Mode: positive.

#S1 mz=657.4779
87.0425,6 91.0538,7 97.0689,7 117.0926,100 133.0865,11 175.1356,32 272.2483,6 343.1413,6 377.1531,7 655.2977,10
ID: Best ion formula, uncertain: C33H69O12+. Some main peaks are unassigned, so the spectrum may be mixed. tR 3.3 min.

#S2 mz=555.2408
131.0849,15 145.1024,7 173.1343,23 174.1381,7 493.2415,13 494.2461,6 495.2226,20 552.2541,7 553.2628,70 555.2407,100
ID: Best ion formula, uncertain: C25H40NaO12+. This scan alone may not settle the call. tR 3.3 min.

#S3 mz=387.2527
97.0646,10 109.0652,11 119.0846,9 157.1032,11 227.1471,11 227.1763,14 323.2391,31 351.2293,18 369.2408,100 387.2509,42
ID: The ion is C24H35O4+. This scan alone may not settle the call. tR 3.3 min.

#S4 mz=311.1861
135.1175,10[C10H15+] 153.0534,22 181.0478,11 191.1086,11 209.1153,39 237.1130,100[C13H17O4+] 255.1236,22[C13H19O5+] 256.1294,12 309.1265,12 309.1633,21
ID: Best ion formula, uncertain: C17H27O5+. Estimated probability 0.59. tR 3.3 min.

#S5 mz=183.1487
81.0688,7 85.1023,9[C6H13+] 120.0811,6[C8H10N+] 123.1141,7 125.0504,7 140.9530,12 156.1389,100[C9H18NO+] 165.0544,8 171.0315,7 183.1506,38[precursor]
ID: Ion C10H19N2O+, likely [M+H]+ of C10H18N2O; structure open. This scan alone may not settle the call. Estimated probability 0.92. tR 3.4 min.

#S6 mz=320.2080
81.0702,22[C6H9+] 95.0901,9 121.1058,8 123.0474,10 123.1177,100[C9H15+] 164.1430,12[C11H18N+] 179.1437,9[C12H19O+] 183.1329,9 243.1584,12[C13H23O4+] 261.1476,9
ID: Best ion formula, uncertain: C15H30NO6+. This scan alone may not settle the call. Estimated probability 0.75. tR 3.4 min.

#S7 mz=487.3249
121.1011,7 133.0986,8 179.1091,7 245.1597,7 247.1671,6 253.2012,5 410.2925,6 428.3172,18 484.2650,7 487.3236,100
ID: By mass alone: 121.1011 C9H13+. tR 3.4 min.

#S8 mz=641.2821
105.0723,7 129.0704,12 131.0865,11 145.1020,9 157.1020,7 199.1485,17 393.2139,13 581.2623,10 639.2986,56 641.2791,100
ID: Losses from the precursor: C2H4O2 to 581.2623. By mass alone: 157.1020 C12H13+, 145.1020 C11H13+, 131.0865 C10H11+, 129.0704 C10H9+. tR 3.4 min.

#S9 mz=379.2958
119.0491,16[C8H7O+] 141.0717,13 151.0758,14[C9H11O2+] 154.0826,14 163.1565,13 194.1104,15[C15H14+•] 274.2146,16 361.2842,100[C22H37N2O2+] 362.2888,46 379.2974,75[precursor]
ID: Best ion formula, uncertain: C22H39N2O3+. This scan alone may not settle the call. Estimated probability 0.78. tR 3.4 min.

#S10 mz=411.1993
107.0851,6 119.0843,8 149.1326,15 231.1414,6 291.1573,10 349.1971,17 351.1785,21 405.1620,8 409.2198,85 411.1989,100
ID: Best ion formula, uncertain: C19H32NaO8+. tR 3.4 min.

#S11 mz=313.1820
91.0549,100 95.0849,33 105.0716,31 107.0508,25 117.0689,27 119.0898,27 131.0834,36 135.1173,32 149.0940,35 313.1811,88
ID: Best ion formula, uncertain: C20H25O3+. This scan alone may not settle the call. Some main peaks are unassigned, so the spectrum may be mixed. tR 3.5 min.

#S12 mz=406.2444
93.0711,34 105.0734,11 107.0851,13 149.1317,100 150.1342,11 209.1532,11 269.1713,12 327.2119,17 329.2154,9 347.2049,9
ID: Best ion formula, uncertain: C19H36NO8+. This scan alone may not settle the call. tR 3.5 min.

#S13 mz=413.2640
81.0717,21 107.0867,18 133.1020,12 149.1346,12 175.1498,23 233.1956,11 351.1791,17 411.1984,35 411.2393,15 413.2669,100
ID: Best ion formula, uncertain: C24H38NaO4+. This ion alone may not settle the call. tR 3.5 min.

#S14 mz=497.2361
91.0534,4[C7H7+] 105.0708,5[C8H9+] 119.0857,14[C9H11+] 133.0998,8 175.1491,22[C13H19+] 176.1501,4 435.2429,8 437.2154,23[C21H34NaO8+] 495.2547,43 497.2351,100[precursor]
ID: Best ion formula, uncertain: C23H38NaO10+. Estimated probability 0.68. tR 3.5 min.

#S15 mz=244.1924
87.0433,14[C4H7O2+] 123.1136,15 126.0391,9 184.1710,100[C11H22NO+] 185.1717,14 198.1895,13 202.1792,30 219.0185,10 241.1100,10 242.1917,10
ID: Best ion formula, uncertain: C13H26NO3+. This scan alone may not settle the call. Estimated probability 0.79. tR 3.5 min.
Ranked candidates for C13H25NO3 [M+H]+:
11-acetamidoundecanoic acid, CC(=O)NCCCCCCCCCCC(=O)O (13%)
other (87%)

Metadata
Sample origin: Homo sapiens
Instrument: maXis
Study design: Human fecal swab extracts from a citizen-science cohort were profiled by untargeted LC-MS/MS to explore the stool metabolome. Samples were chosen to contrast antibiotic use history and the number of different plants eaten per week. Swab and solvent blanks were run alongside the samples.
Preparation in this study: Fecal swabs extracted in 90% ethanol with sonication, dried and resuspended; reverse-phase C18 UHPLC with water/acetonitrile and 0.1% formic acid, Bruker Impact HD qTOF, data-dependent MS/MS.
Material: feces (swab extract)
Extract: 90% ethanol
Project: AMG 500 09202016
Accession: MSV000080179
